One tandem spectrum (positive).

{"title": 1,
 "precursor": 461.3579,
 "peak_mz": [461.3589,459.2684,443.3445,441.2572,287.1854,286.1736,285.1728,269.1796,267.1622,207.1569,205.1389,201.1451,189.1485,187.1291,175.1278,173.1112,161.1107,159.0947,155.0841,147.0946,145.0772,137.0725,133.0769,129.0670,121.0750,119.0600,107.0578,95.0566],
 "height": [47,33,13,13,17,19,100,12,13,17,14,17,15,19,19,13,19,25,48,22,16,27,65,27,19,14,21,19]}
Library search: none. Formula: undetermined. Fragments with one fitting formula: 119.0600 C7H7N2+. Retention 4.3 min.

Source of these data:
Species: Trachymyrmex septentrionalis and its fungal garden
MS platform: impact HD
Run details: latitude and longitude as deposited: 39.75 N, 74.58 W; chamber: top; extract: dichloromethane:methanol 2:1; material: fungus garden
Project: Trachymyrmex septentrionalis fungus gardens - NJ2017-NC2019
Keywords: Trachymyrmex septentrionalis, Fungus garden, Fungus-growing ants
